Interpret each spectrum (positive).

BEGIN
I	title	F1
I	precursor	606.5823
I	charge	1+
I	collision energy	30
83.0854/35 [C6H11+]
95.0858/26 [C7H11+]
109.1007/28 [C8H13+]
241.9904/25
250.2524/100 [C17H32N+]
268.2650/44
317.0277/23
439.2071/25
495.2651/51
END
Probably Cer 39:2;O2, C39H75NO3, as [M+H]+. Confidence 0.74. RT = 1006 s

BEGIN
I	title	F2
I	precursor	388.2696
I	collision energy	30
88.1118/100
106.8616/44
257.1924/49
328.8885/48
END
Best ion formula, uncertain: C20H38NO6+. This ion alone may not settle the call. The spectrum may be mixed. RT = 1007 s

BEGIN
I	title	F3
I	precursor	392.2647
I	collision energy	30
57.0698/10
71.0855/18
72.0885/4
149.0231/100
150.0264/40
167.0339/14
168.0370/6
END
Low-mass fragments fit 71.0855 C5H11+, 57.0698 C4H9+. Formula: undetermined. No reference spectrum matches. The spectrum may be mixed. RT = 1007 s

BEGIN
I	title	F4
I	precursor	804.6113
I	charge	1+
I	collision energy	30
114.9813/7
184.0731/100 [C5H15NO4P+]
185.0760/10
226.0692/7
293.2066/6
591.5751/11
605.5455/34
END
Best ion formula, uncertain: C44H87NO9P+. Confidence 0.59. RT = 1008 s

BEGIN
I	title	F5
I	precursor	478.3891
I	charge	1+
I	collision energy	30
59.0603/13
88.1119/100 [C5H14N+]
103.0182/12
156.1249/11
233.1188/13
275.2192/11
END
Best ion formula, uncertain: C29H52NO4+. A better scan would help confirm this. Confidence 0.90. RT = 1007 s

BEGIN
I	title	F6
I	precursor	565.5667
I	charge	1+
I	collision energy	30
71.0855/37 [C5H11+]
85.1012/26 [C6H13+]
141.9465/16
282.2796/95 [C18H36NO+]
299.3061/32 [C18H39N2O+]
309.3267/24 [C20H41N2+]
310.3111/100
327.3356/28 [C20H43N2O+]
427.1385/17
565.5627/34 [precursor]
END
The ion is C36H73N2O2+. Confidence 1.00. RT = 1008 s

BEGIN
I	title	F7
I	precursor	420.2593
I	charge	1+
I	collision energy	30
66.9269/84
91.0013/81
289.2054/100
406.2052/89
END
Best ion formula, uncertain: C20H38NO8+. A better scan would help confirm this. RT = 1007 s

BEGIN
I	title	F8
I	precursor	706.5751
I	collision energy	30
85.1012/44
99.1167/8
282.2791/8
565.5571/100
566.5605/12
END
The ion is C39H81NO7P+. RT = 1007 s

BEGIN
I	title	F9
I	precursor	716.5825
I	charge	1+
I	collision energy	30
81.0700/31 [C6H9+]
89.0594/38
121.1015/42 [C9H13+]
133.0867/78
207.8665/29
419.3163/98
421.3308/100 [C26H45O4+]
597.4860/75 [C39H65O4+]
END
Best ion formula, uncertain: C44H78NO6+. RT = 1006 s

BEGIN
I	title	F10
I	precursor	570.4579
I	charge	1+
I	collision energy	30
85.1062/18
89.0596/89 [C4H9O2+]
133.0857/100 [C6H13O3+]
177.1115/19 [C8H17O4+]
323.0916/18
END
Likely formula C29H60O9 ([M+NH4]+, ion C29H64NO9+). A better scan would help confirm this. Confidence 0.81. RT = 1007 s.
Chance of each structure for C29H60O9 [M+NH4]+: CCCCCCCCCCCCCOCCOCCOCCOCCOCCOCCOCCOCCO 30%; CCCCCCCCCCCC(C)OCCOCCOCCOCCOCCOCCOCCOCCO 4%; CC(C)CCCCCCCCCCOCCOCCOCCOCCOCCOCCOCCOCCO 3%; not listed 63%

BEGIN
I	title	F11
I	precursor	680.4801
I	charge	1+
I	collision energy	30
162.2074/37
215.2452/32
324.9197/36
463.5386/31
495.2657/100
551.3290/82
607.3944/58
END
Best ion formula, uncertain: C42H67NO4P+. A better scan would help confirm this. RT = 1007 s

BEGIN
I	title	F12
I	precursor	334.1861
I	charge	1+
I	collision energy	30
88.0787/30
97.0647/100 [C6H9O+]
101.0599/51 [C5H9O2+]
123.0803/38 [C8H11O+]
END
Best ion formula, uncertain: C15H28NO7+. A better scan would help confirm this. Confidence 0.88. RT = 1005 s

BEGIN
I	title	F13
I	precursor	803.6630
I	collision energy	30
95.0852/5 [C7H11+]
184.0732/100 [C5H15NO4P+]
185.0774/11
250.2538/12
251.2550/7
605.5491/29 [C39H73O4+]
END
Best ion formula, uncertain: C45H92N2O7P+. A better scan would help confirm this. Confidence 0.70. RT = 1006 s

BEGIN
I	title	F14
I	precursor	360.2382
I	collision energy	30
55.9479/73
80.0610/69
88.1120/100 [C5H14N+]
143.1555/76
END
Best ion formula, uncertain: C18H34NO6+. A better scan would help confirm this. Confidence 0.86. The spectrum may be mixed. RT = 1006 s

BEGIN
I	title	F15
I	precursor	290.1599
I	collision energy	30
156.8107/30
169.0861/100 [C9H13O3+]
244.7684/31
END
Best ion formula, uncertain: C13H24NO6+. Confidence 0.53. The spectrum may be mixed. RT = 1007 s

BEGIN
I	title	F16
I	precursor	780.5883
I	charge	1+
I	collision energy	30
82.9027/19
97.1009/23 [C7H13+]
109.0792/19
118.1223/98 [C6H16NO+]
120.9659/36
164.0081/48 [C2H8NNaO4P+]
176.9913/100 [C3H7NaO5P+]
220.1802/17
361.2782/24
617.5842/35
639.5575/23
656.5937/39 [C41H79NNaO3+]
737.5472/60
780.5862/45 [precursor]
END
Probably PE O-38:2, C43H84NO7P, as [M+Na]+. This ion alone may not settle the call. Confidence 0.89. RT = 1006 s

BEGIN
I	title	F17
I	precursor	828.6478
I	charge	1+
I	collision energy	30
95.0857/5 [C7H11+]
107.0851/4 [C8H11+]
109.1009/5 [C8H13+]
121.1014/6 [C9H13+]
184.0731/100 [C5H15NO4P+]
197.0808/18 [C10H13O4+]
END
The ion is C47H91NO8P+. Class: Glycerophospholipids. A better scan would help confirm this. Confidence 0.91. RT = 1006 s

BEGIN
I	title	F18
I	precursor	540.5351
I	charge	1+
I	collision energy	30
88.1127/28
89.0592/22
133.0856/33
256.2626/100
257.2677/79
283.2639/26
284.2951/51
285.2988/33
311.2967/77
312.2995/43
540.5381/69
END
Low-mass fragments fit 133.0856 C6H13O3+, 89.0592 C4H9O2+. Formula: undetermined. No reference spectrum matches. RT = 1007 s

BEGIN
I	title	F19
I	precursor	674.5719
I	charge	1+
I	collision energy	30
271.8050/40
322.3595/40
353.3065/100 [C25H39N+•]
355.3226/43 [C25H41N+•]
END
Best ion formula, uncertain: C42H76NO5+. Confidence 0.62. RT = 1007 s

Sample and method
Organism or sample type: Caenorhabditis elegans
Acquired on: Thermo Orbitrap ID-X Tribrid
Study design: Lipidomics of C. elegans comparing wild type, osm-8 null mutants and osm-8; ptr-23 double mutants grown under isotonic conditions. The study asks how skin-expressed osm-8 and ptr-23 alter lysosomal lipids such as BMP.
Sample: medium: NGM plates with OP50, 51 mM NaCl; method: positive mode lipidomics, C18; material: whole worms (day 1 adults); genotype: wild type; time: day 1 adult
Dataset: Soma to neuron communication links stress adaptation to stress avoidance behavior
